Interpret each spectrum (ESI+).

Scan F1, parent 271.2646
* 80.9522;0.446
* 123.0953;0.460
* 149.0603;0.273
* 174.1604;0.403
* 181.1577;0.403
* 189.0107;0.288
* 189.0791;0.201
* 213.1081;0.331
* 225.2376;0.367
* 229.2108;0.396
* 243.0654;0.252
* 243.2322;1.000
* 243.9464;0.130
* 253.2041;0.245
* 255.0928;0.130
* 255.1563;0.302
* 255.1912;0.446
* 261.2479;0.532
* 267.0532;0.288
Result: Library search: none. No confident formula. Precursor loses C2H4 to 243.2322. Retention 514 s.

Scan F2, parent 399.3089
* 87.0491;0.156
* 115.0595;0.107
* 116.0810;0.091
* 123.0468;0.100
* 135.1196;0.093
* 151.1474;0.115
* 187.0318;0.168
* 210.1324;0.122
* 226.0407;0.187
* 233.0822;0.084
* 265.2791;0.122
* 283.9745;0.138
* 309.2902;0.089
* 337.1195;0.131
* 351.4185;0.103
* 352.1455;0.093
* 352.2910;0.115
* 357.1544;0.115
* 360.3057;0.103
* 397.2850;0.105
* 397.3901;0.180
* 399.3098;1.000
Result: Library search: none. No confident formula. Small ions: 151.1474 C11H19+, 116.0810 C4H10N3O+. Retention 515 s.

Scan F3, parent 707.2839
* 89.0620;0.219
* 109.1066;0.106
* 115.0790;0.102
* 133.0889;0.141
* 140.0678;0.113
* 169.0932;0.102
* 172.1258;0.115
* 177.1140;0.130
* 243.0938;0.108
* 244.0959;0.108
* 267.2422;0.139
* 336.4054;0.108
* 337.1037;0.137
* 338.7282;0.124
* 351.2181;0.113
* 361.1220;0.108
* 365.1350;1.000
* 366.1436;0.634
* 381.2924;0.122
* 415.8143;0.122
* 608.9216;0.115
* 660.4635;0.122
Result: The ion is C40H44NaO10+. Another ion of the same compound would help confirm this. Retention 484 s.

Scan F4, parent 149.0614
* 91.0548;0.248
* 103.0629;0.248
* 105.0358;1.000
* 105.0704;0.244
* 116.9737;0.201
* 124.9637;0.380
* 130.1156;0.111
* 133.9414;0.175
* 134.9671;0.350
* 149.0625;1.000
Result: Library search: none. No confident formula. Precursor loses CO2 to 105.0704. Small ions: 105.0704 C8H9+, 91.0548 C7H7+. Commonly read as 91.0548 (benzyl or tropylium), though other structures fit. Retention 557 s.

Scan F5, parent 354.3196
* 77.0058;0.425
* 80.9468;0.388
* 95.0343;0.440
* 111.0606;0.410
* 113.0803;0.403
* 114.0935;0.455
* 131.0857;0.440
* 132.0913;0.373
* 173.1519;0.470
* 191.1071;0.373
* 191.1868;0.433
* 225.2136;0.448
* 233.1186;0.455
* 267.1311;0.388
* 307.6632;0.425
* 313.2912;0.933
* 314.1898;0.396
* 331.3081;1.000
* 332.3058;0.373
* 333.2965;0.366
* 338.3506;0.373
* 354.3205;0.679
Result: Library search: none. No confident formula. Small ions: 131.0857 C10H11+, 95.0343 C3H3N4+. Retention 501 s.

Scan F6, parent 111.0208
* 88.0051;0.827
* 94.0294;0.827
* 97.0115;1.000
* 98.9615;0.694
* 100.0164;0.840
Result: Best ion formula, uncertain: C2H8O3P+. Some main peaks are unassigned, so the spectrum may be mixed. Retention 522 s.

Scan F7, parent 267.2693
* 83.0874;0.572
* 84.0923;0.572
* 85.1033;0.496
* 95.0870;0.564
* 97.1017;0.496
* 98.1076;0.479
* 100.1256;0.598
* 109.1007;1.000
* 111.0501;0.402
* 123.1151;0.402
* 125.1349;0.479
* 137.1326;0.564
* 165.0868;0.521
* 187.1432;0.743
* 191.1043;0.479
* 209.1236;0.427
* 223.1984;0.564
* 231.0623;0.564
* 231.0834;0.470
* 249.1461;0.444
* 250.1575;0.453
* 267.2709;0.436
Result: Fragment formulas: 137.1326 C10H17+, 109.1007 C8H13+, 97.1017 C7H13+. Best ion formula, uncertain: C18H35O+. Retention 494 s.

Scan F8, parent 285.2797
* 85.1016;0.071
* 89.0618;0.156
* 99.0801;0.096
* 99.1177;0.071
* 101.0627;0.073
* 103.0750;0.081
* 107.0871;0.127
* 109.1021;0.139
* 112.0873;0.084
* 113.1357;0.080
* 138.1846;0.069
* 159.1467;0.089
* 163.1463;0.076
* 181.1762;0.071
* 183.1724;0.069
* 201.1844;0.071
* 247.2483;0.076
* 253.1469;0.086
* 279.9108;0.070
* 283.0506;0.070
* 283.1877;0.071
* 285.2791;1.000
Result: Best ion formula, uncertain: C18H37O2+. Retention 494 s.

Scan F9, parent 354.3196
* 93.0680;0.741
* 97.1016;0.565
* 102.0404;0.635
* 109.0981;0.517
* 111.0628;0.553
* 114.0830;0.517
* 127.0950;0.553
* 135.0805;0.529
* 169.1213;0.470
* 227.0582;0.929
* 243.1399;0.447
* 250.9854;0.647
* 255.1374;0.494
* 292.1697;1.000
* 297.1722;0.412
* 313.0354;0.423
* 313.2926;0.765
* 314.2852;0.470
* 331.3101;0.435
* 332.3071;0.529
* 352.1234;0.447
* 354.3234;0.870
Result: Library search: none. No confident formula. Small ions: 135.0805 C9H11O+, 97.1016 C7H13+. Retention 468 s.

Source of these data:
Sample origin: Homo sapiens
MS platform: maXis
Preparation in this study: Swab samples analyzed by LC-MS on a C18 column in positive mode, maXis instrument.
Study design: Surface skin metabolomics of surfers sampled at different body sites, plus a surfboard sample. Volunteers were each swabbed at nine body sites. The design allows comparison of body sites.
Material: skin swab, head
Method: C18 column, positive mode, maXis
Dataset: Surferbiome London
